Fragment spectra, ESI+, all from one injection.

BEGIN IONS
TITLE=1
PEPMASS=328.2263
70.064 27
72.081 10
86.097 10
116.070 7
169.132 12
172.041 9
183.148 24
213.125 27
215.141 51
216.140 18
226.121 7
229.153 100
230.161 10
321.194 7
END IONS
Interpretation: Likely formula C16H29N3O4 ([M+H]+, ion C16H30N3O4+). This scan alone may not settle the call. Confidence 0.71. Retention 133 s.
Peaks: 70.064 C4H8N+; 72.081 C4H10N+; 86.097 C5H12N+; 116.070 C5H10NO2+; 169.132 C9H17N2O+ loss of C7H13NO3; 172.041 C10H6NO2+ loss of C6H24N2O2; 183.148 C10H19N2O+ loss of C6H11NO3; 216.140 C14H18NO+ loss of C2H12N2O3; 226.121 C10H16N3O3+ loss of C6H14O; 229.153 C11H21N2O3+ loss of C5H9NO
Chance of each structure for C16H29N3O4 [M+H]+: Ile-Pro-Val, CCC(C)C(N)C(=O)N1CCCC1C(=O)NC(C(=O)O)C(C)C 0.24; CCC(C)C(NC(=O)C1CCCN1C(=O)C(N)C(C)C)C(=O)O 0.09; Leu-Pro-Val, CC(C)CC(N)C(=O)N1CCCC1C(=O)NC(C(=O)O)C(C)C 0.06; Diprotin B, CC(C)CC(NC(=O)C1CCCN1C(=O)C(N)C(C)C)C(=O)O 0.04; other 0.57

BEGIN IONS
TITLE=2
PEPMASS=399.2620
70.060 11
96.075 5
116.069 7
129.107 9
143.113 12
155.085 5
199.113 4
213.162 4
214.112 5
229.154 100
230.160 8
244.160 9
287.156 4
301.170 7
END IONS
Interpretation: Likely formula C19H34N4O5 ([M+H]+, ion C19H35N4O5+). This scan alone may not settle the call. Confidence 0.81. Retention 142 s.
Peaks: 155.085 C12H11+; 199.113 C14H15O+; 229.154 C11H21N2O3+ loss of C8H14N2O2
Chance of each structure for C19H34N4O5 [M+H]+: CCC(C)C(NC(=O)C1CCCN1C(=O)C(NC(=O)C(C)N)C(C)C)C(=O)O 0.17; other 0.83

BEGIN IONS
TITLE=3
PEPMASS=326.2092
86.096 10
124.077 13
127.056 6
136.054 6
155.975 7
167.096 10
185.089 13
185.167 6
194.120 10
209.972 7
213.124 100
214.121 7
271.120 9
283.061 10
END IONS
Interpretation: Tentatively Ile-Pro-Pro, CCC(C)C(N)C(=O)N1CCCC1C(=O)N1CCCC1C(=O)O or a related isomer (C16H27N3O4, [M+H]+). This scan alone may not settle the call. Confidence 0.51. Retention 50 s.
Peaks: 86.096 C5H12N+; 124.077 C7H10NO+; 127.056 C10H7+ loss of C6H21N3O4; 213.124 C10H17N2O3+ loss of C6H11NO; 214.121 C14H16NO+ loss of C2H12N2O3
Chance of each structure for C16H27N3O4 [M+H]+: Ile-Pro-Pro, CCC(C)C(N)C(=O)N1CCCC1C(=O)N1CCCC1C(=O)O 0.28; Leu-Pro-Pro, CC(C)CC(N)C(=O)N1CCCC1C(=O)N1CCCC1C(=O)O 0.24; other 0.48

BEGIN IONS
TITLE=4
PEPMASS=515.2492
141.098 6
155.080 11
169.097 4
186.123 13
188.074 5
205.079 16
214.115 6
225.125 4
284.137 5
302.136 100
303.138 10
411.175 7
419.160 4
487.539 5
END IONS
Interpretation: Likely formula C21H34N6O9 ([M+H]+, ion C21H35N6O9+). This scan alone may not settle the call. Confidence 0.86. Retention 108 s.
Peaks: 169.097 C8H13N2O2+; 186.123 C8H16N3O2+; 419.160 C19H23N4O7+ loss of C2H12N2O2
Chance of each structure for C21H34N6O9 [M+H]+: CC(C)C(NC(=O)C(N)CC(N)=O)C(=O)N1CCCC1C(=O)NCC(=O)NC(CCC(=O)O)C(=O)O (in silico) 0.17; other 0.83

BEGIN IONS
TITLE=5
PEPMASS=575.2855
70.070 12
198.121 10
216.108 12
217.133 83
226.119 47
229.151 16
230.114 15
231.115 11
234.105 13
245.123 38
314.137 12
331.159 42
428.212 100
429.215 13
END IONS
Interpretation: Tentatively NC(=O)CCC(NC(=O)C1CCCN1C(=O)C1CCCN1C(=O)C(N)Cc1ccccc1)C(=O)NC(CO)C(=O)O or a related isomer (C27H38N6O8, [M+H]+). This scan alone may not settle the call. Confidence 0.59. Retention 128 s.
Peaks: 216.108 C7H14N5O3+; 217.133 C13H17N2O+; 226.119 C10H16N3O3+; 230.114 C9H16N3O4+; 234.105 C15H12N3+; 245.123 C9H17N4O4+
Chance of each structure for C27H38N6O8 [M+H]+: NC(=O)CCC(NC(=O)C1CCCN1C(=O)C1CCCN1C(=O)C(N)Cc1ccccc1)C(=O)NC(CO)C(=O)O 0.59; other 0.41

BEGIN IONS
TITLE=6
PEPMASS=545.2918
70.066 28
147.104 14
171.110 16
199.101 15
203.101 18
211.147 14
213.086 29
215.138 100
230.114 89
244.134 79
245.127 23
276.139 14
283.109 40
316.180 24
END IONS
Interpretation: Tentative composition C23H41N6O9+. This scan alone may not settle the call. Confidence 0.63. Retention 117 s.
Peaks: 70.066 C4H8N+; 199.101 C4H15N4O5+; 211.147 C16H19+; 215.138 C10H19N2O3+; 230.114 C9H16N3O4+; 244.134 C15H18NO2+; 276.139 C19H18NO+; 316.180 C9H26N5O7+
Chance of each structure for C23H40N6O9 [M+H]+: CC(C)C(NC(=O)C1CCCN1C(=O)C(NC(=O)C(CCC(N)=O)NC(=O)C(N)C(C)O)C(C)O)C(=O)O (in silico) 0.10; other 0.90

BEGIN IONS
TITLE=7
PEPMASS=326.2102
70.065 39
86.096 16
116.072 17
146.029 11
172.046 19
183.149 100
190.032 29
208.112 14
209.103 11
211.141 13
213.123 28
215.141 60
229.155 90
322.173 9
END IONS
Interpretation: Tentative composition C16H28N3O4+. Confidence 0.56. Retention 131 s.
Peaks: 70.065 C4H8N+; 86.096 C5H12N+; 116.072 C5H10NO2+; 183.149 C10H19N2O+ loss of C6H9NO3; 208.112 C15H14N+ loss of CH14N2O4; 213.123 C10H17N2O3+ loss of C6H11NO; 229.155 C11H21N2O3+ loss of C5H7NO
Chance of each structure for C16H27N3O4 [M+H]+: Ile-Pro-Pro, CCC(C)C(N)C(=O)N1CCCC1C(=O)N1CCCC1C(=O)O 0.22; Leu-Pro-Pro, CC(C)CC(N)C(=O)N1CCCC1C(=O)N1CCCC1C(=O)O 0.09; Pro-Ile-Pro, CCC(C)C(NC(=O)C1CCCN1)C(=O)N1CCCC1C(=O)O 0.06; Pro-Leu-Pro, CC(C)CC(NC(=O)C1CCCN1)C(=O)N1CCCC1C(=O)O 0.06; Pro-Pro-Ile, CCC(C)C(NC(=O)C1CCCN1C(=O)C1CCCN1)C(=O)O 0.04; other 0.53

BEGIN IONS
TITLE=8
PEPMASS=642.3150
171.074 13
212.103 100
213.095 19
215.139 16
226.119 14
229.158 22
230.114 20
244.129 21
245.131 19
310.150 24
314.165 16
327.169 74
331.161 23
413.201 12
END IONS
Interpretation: Likely formula C27H43N7O11 ([M+H]+, ion C27H44N7O11+). This scan alone may not settle the call. Confidence 0.83. Retention 136 s.
Peaks: 212.103 C9H14N3O3+; 215.139 C10H19N2O3+; 226.119 C10H16N3O3+; 229.158 C16H21O+

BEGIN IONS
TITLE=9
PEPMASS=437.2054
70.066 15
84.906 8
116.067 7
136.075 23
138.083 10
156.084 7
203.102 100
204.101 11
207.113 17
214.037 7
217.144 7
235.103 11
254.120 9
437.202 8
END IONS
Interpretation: Likely formula C20H28N4O7 ([M+H]+, ion C20H29N4O7+). This scan alone may not settle the call. Confidence 0.89. Retention 106 s.
Peaks: 70.066 C4H8N+; 136.075 C8H10NO+; 203.102 C8H15N2O4+; 204.101 C12H14NO2+; 207.113 C11H15N2O2+; 235.103 C7H15N4O5+; 254.120 C16H16NO2+ loss of C4H13N3O5; 437.202 C20H29N4O7+ precursor
Chance of each structure for C20H28N4O7 [M+H]+: CC(NC(=O)C(N)Cc1ccc(O)cc1)C(=O)N1CCCC1C(=O)NC(CO)C(=O)O (in silico) 0.08; CC(N)C(=O)NC(Cc1ccc(O)cc1)C(=O)N1CCCC1C(=O)NC(CO)C(=O)O (in silico) 0.05; other 0.87

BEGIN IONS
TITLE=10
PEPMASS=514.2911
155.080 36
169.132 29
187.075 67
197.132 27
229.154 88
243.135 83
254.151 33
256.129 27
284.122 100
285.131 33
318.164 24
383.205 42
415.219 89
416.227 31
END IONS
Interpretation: Likely formula C23H39N5O8 ([M+H]+, ion C23H40N5O8+). This scan alone may not settle the call. Confidence 0.89. Retention 141 s.
Peaks: 187.075 C12H11O2+; 197.132 C15H17+; 229.154 C11H21N2O3+; 254.151 C12H20N3O3+; 256.129 C11H18N3O4+; 415.219 C18H31N4O7+ loss of C5H9NO

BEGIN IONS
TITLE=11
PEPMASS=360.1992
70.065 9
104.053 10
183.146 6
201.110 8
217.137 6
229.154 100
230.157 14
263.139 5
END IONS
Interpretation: Tentative composition C16H30N3O4S+. This scan alone may not settle the call. Confidence 0.66. Retention 141 s.
Peaks: 70.065 C4H8N+; 104.053 C4H10NS+; 217.137 C10H21N2OS+ loss of C6H9NO3; 229.154 C11H21N2O3+ loss of C5H9NOS
Chance of each structure for C16H29N3O4S [M+H]+: Met-Pro-Ile, CCC(C)C(NC(=O)C1CCCN1C(=O)C(N)CCSC)C(=O)O 0.24; Met-Pro-Leu, CSCCC(N)C(=O)N1CCCC1C(=O)NC(CC(C)C)C(=O)O 0.07; CSCCC(N)C(=O)N1CCC(C(=O)NC(C(=O)O)C(C)C)CC1 0.03; other 0.66

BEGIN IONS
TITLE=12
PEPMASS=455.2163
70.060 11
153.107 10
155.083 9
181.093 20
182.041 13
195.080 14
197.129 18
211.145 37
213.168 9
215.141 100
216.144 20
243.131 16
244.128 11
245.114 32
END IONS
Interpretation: Likely formula C20H30N4O8 ([M+H]+, ion C20H31N4O8+). This scan alone may not settle the call. Confidence 0.84. Retention 125 s.
Peaks: 155.083 C7H11N2O2+; 181.093 C4H13N4O4+; 182.041 C3H8N3O6+; 195.080 C14H11O+; 197.129 C10H17N2O2+; 211.145 C11H19N2O2+; 244.128 C10H18N3O4+; 245.114 C10H17N2O5+
Chance of each structure for C20H30N4O8 [M+H]+: CC(C)C(NC(=O)C1CCCN1C(=O)C(CCC(=O)O)NC(=O)C1CCC(=O)N1)C(=O)O (in silico) 0.13; other 0.87

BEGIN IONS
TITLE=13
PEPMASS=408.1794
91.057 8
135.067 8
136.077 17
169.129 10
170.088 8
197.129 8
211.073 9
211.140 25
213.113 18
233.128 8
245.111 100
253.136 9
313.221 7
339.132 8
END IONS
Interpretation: Tentative composition C19H26N3O7+. Confidence 0.56. Retention 113 s.
Peaks: 135.067 C5H11O4+; 136.077 C8H10NO+; 197.129 C10H17N2O2+; 213.113 C11H17O4+ loss of C8H9N3O3; 233.128 C13H17N2O2+ loss of C6H9NO5; 245.111 C10H17N2O5+ loss of C9H9NO2; 253.136 C16H17N2O+ loss of C3H9NO6
Chance of each structure for C19H25N3O7 [M+H]+: Tyr-Pro-Glu, NC(Cc1ccc(O)cc1)C(=O)N1CCCC1C(=O)NC(CCC(=O)O)C(=O)O 0.21; Tyr-Glu-Pro, NC(Cc1ccc(O)cc1)C(=O)NC(CCC(=O)O)C(=O)N1CCCC1C(=O)O 0.04; COC(=O)CC(NC(=O)C1CCCN1C(=O)C(N)Cc1ccc(O)cc1)C(=O)O (in silico) 0.04; other 0.71

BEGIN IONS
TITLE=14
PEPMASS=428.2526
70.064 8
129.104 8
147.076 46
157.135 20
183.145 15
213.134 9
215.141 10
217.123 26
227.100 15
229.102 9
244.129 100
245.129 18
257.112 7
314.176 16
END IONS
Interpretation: Likely formula C19H33N5O6 ([M+H]+, ion C19H34N5O6+). This scan alone may not settle the call. Confidence 0.90. Retention 115 s.
Peaks: 70.064 C4H8N+; 147.076 C5H11N2O3+; 157.135 C8H17N2O+; 213.134 C9H17N4O2+; 217.123 C14H17O2+; 227.100 C5H15N4O6+; 244.129 C10H18N3O4+ loss of C9H16N2O2; 257.112 C11H17N2O5+ loss of C8H17N3O
Chance of each structure for C19H33N5O6 [M+H]+: CCC(C)C(NC(=O)C(C)N)C(=O)N1CCCC1C(=O)NC(CCC(N)=O)C(=O)O (in silico) 0.11; CC(C)CC(NC(=O)C(C)N)C(=O)N1CCCC1C(=O)NC(CCC(N)=O)C(=O)O (in silico) 0.07; other 0.82

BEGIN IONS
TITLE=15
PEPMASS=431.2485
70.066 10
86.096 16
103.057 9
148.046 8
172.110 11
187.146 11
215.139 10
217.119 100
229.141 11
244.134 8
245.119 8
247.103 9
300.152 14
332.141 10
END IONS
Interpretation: Likely formula C19H34N4O7 ([M+H]+, ion C19H35N4O7+). This scan alone may not settle the call. Confidence 0.86. Retention 102 s.
Peaks: 70.066 C4H8N+; 86.096 C5H12N+; 215.139 C10H19N2O3+; 217.119 C9H17N2O4+; 247.103 C8H15N4O5+ loss of C11H20O2; 300.152 C13H22N3O5+ loss of C6H13NO2

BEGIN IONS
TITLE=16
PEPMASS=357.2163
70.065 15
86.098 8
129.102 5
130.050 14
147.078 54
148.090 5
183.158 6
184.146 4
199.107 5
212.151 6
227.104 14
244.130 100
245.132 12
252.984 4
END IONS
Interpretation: Tentatively Ile-Pro-Gln, CCC(C)C(N)C(=O)N1CCCC1C(=O)NC(CCC(N)=O)C(=O)O or a related isomer (C16H28N4O5, [M+H]+). Confidence 0.52. Retention 100 s.
Peaks: 70.065 C4H8N+; 86.098 C5H12N+; 129.102 C6H13N2O+; 130.050 C5H8NO3+; 147.078 C5H11N2O3+; 199.107 C9H15N2O3+ loss of C7H14N2O2; 244.130 C10H18N3O4+ loss of C6H11NO
Chance of each structure for C16H28N4O5 [M+H]+: Ile-Pro-Gln, CCC(C)C(N)C(=O)N1CCCC1C(=O)NC(CCC(N)=O)C(=O)O 0.38; Leu-Pro-Gln, CC(C)CC(N)C(=O)N1CCCC1C(=O)NC(CCC(N)=O)C(=O)O 0.20; other 0.42

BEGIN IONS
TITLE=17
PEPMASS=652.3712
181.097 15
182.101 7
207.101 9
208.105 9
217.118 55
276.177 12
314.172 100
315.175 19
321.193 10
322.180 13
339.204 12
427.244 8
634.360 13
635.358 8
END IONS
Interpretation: Likely formula C30H49N7O9 ([M+H]+, ion C30H50N7O9+). Likely class: Polypeptides. Confidence 0.86. Retention 144 s.
Peaks: 181.097 C9H13N2O2+; 208.105 C5H14N5O4+; 634.360 C30H48N7O8+ loss of H2O
Chance of each structure for C30H49N7O9 [M+H]+: CC(C)CC(NC(=O)C1CCCN1C(=O)C(N)CCC(N)=O)C(=O)N1CCCC1C(=O)N1CCCC1C(=O)NC(C(=O)O)C(C)O (in silico) 0.13; other 0.87

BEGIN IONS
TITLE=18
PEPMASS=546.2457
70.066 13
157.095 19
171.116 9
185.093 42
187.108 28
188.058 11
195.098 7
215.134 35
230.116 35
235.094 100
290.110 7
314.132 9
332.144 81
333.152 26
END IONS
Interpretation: Likely formula C22H35N5O11 ([M+H]+, ion C22H36N5O11+). This scan alone may not settle the call. Confidence 0.91. Retention 106 s.
Peaks: 70.066 C4H8N+; 171.116 C13H15+; 185.093 C8H13N2O3+; 187.108 C8H15N2O3+; 195.098 C6H15N2O5+
Chance of each structure for C22H35N5O11 [M+H]+: CC(C)C(NC(=O)C(N)CC(=O)O)C(=O)N1CCCC1C(=O)NC(CO)C(=O)NC(CCC(=O)O)C(=O)O (in silico) 0.19; other 0.81

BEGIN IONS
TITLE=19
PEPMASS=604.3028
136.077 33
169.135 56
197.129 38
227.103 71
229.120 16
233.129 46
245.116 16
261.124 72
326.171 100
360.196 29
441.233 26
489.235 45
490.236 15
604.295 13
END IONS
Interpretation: Tentatively beta-casochemotide-1, CC(C)C(NC(=O)C1CCCN1C(=O)C(N)Cc1ccc(O)cc1)C(=O)NC(CCC(=O)O)C(=O)N1CCCC1C(=O)O or a related isomer (C29H41N5O9, [M+H]+). This scan alone may not settle the call. Confidence 0.51. Retention 138 s.
Peaks: 136.077 C8H10NO+; 169.135 C9H17N2O+; 197.129 C10H17N2O2+; 227.103 C10H15N2O4+; 233.129 C13H17N2O2+; 261.124 C14H17N2O3+; 489.235 C24H33N4O7+ loss of C5H9NO2; 604.295 C29H42N5O9+ precursor
Chance of each structure for C29H41N5O9 [M+H]+: beta-casochemotide-1, CC(C)C(NC(=O)C1CCCN1C(=O)C(N)Cc1ccc(O)cc1)C(=O)NC(CCC(=O)O)C(=O)N1CCCC1C(=O)O 0.37; other 0.63

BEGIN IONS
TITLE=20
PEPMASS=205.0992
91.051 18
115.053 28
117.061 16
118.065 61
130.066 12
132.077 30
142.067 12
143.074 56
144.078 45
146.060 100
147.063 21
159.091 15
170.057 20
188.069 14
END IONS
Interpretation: [M+H]+ of C11H12N2O2, probably Tryptophan, NC(Cc1c[nH]c2ccccc12)C(=O)O. Confidence 0.72. Retention 108 s.
Peaks: 91.051 C2H7N2O2+ loss of C9H6; 115.053 C9H7+ loss of C2H6N2O2; 118.065 C8H8N+ (*c1c[nH]c2ccccc12); 130.066 C9H8N+ indolylmethyl (quinolinium); 142.067 C10H8N+ loss of CH5NO2; 146.060 C9H8NO+ loss of C2H5NO; 159.091 C10H11N2+ tryptophan immonium; 188.069 C11H10NO2+ loss of NH3
Chance of each structure for C11H12N2O2 [M+H]+: Tryptophan, NC(Cc1c[nH]c2ccccc12)C(=O)O 0.72; other 0.28

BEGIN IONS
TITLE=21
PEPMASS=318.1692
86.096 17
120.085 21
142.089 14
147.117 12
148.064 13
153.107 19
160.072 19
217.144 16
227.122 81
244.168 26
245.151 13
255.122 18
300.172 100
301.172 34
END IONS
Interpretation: Tentative composition C18H24NO4+. This scan alone may not settle the call. Much of the strong signal is not assigned to this ion. Retention 127 s.

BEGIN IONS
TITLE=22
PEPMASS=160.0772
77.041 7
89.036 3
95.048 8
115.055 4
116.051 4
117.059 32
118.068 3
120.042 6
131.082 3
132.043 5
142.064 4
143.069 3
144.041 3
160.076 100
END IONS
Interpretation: Likely formula C10H9NO ([M+H]+, ion C10H10NO+). This scan alone may not settle the call. Confidence 0.75. Retention 127 s.
Peaks: 95.048 C6H7O+ loss of C4H3N; 115.055 C9H7+ loss of CH3NO; 116.051 C8H6N+ loss of C2H4O; 132.043 C8H6NO+ loss of C2H4; 142.064 C10H8N+ loss of H2O; 160.076 C10H10NO+ precursor
Chance of each structure for C10H9NO [M+H]+: Hydroxymethylquinoline, Cc1cc(O)c2ccccc2n1 0.24; 1-methyl-2-quinolinone, Cn1c(=O)ccc2ccccc21 0.06; other 0.70

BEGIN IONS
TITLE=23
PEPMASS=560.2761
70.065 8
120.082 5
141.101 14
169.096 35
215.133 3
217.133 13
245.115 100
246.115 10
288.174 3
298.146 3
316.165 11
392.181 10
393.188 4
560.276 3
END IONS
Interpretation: [M+H]+ of C27H37N5O8; probably CC(N)C(=O)N1CCCC1C(=O)NC(Cc1ccccc1)C(=O)N1CCCC1C(=O)NC(CCC(=O)O)C(=O)O or a near isomer. Confidence 0.76. Retention 141 s.
Peaks: 70.065 C4H8N+; 120.082 C8H10N+; 141.101 C7H13N2O+; 217.133 C13H17N2O+; 316.165 C17H22N3O3+; 560.276 C27H38N5O8+ precursor
Chance of each structure for C27H37N5O8 [M+H]+: CC(N)C(=O)N1CCCC1C(=O)NC(Cc1ccccc1)C(=O)N1CCCC1C(=O)NC(CCC(=O)O)C(=O)O 0.76; other 0.24

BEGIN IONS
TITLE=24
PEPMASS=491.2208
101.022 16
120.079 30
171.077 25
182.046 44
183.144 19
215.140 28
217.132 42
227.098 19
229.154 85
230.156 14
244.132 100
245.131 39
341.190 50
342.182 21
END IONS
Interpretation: Likely formula C20H34N4O8S ([M+H]+, ion C20H35N4O8S+). This scan alone may not settle the call. Confidence 0.90. Retention 121 s.
Peaks: 101.022 C4H5O3+; 171.077 C7H11N2O3+; 215.140 C10H19N2O3+; 229.154 C11H21N2O3+

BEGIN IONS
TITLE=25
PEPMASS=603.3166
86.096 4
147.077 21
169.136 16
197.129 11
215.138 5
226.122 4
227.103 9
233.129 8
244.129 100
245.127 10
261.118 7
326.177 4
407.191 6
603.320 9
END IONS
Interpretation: [M+H]+ of C29H42N6O8; probably CC(C)C(N)C(=O)N1CCCC1C(=O)NC(Cc1ccc(O)cc1)C(=O)N1CCCC1C(=O)NC(CCC(N)=O)C(=O)O or a near isomer. Likely class: Polypeptides. Confidence 0.75. Retention 125 s.
Peaks: 86.096 C5H12N+; 147.077 C5H11N2O3+; 197.129 C10H17N2O2+; 226.122 C15H16NO+; 233.129 C13H17N2O2+; 244.129 C10H18N3O4+; 261.118 C9H17N4O5+; 603.320 C29H43N6O8+ precursor
Chance of each structure for C29H42N6O8 [M+H]+: CC(C)C(N)C(=O)N1CCCC1C(=O)NC(Cc1ccc(O)cc1)C(=O)N1CCCC1C(=O)NC(CCC(N)=O)C(=O)O 0.75; other 0.25

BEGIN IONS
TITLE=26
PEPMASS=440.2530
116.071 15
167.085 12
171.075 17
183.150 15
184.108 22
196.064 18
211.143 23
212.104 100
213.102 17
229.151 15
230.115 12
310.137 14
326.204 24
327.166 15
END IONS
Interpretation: Likely formula C20H33N5O6 ([M+H]+, ion C20H34N5O6+). This scan alone may not settle the call. Confidence 0.93. Retention 123 s.
Peaks: 116.071 C5H10NO2+; 167.085 C13H11+; 183.150 C10H19N2O+; 184.108 C8H14N3O2+; 211.143 C11H19N2O2+; 212.104 C9H14N3O3+; 213.102 C13H13N2O+; 310.137 C14H20N3O5+ loss of C6H14N2O
Chance of each structure for C20H33N5O6 [M+H]+: CCC(C)C(N)C(=O)N1CCCC1C(=O)NC(CC(N)=O)C(=O)N1CCCC1C(=O)O (in silico) 0.06; CC(C)CC(N)C(=O)N1CCCC1C(=O)NC(CC(N)=O)C(=O)N1CCCC1C(=O)O (in silico) 0.05; other 0.89

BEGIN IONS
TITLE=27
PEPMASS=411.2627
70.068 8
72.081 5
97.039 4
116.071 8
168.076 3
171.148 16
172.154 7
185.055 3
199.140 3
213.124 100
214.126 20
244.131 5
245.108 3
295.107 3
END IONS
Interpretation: [M+H]+ of C20H34N4O5; probably CC(C)C(N)C(=O)NC(C(=O)N1CCCC1C(=O)N1CCCC1C(=O)O)C(C)C or a near isomer. Confidence 0.72. Retention 123 s.
Peaks: 72.081 C4H10N+; 116.071 C5H10NO2+; 171.148 C9H19N2O+; 213.124 C10H17N2O3+ loss of C10H18N2O2; 244.131 C10H18N3O4+ loss of C10H17NO
Chance of each structure for C20H34N4O5 [M+H]+: CC(C)C(N)C(=O)NC(C(=O)N1CCCC1C(=O)N1CCCC1C(=O)O)C(C)C 0.72; other 0.28

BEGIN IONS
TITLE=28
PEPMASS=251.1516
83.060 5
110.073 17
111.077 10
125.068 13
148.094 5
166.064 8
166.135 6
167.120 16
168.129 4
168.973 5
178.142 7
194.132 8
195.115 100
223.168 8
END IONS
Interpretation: Tentative composition C12H19N4O2+. This scan alone may not settle the call. Much of the strong signal is not assigned to this ion. Retention 38 s.

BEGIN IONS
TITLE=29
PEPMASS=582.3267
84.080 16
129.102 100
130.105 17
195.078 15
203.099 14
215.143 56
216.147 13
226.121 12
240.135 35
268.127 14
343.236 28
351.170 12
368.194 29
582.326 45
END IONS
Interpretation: Likely formula C26H43N7O8 ([M+H]+, ion C26H44N7O8+). This scan alone may not settle the call. Confidence 0.92. Retention 107 s.
Peaks: 84.080 C5H10N+; 129.102 C6H13N2O+; 195.078 C9H11N2O3+; 215.143 C15H19O+; 240.135 C11H18N3O3+; 351.170 C16H23N4O5+; 368.194 C16H26N5O5+; 582.326 C26H44N7O8+ precursor
Chance of each structure for C26H43N7O8 [M+H]+: CC(C)C(NC(=O)C1CCCN1C(=O)C(CCCCN)NC(=O)C(CCC(N)=O)NC(=O)C1CCC(=O)N1)C(=O)O (in silico) 0.15; other 0.85

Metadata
Species: Pseudomonas aeruginosa
Instrument: microTOF LC
Study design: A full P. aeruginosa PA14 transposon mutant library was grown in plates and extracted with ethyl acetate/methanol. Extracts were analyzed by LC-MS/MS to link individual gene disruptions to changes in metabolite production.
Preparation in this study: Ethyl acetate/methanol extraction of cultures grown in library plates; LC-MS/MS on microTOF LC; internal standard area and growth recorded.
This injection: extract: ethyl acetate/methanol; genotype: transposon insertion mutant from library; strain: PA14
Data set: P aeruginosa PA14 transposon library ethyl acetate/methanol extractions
Tags: proteomics
MassIVE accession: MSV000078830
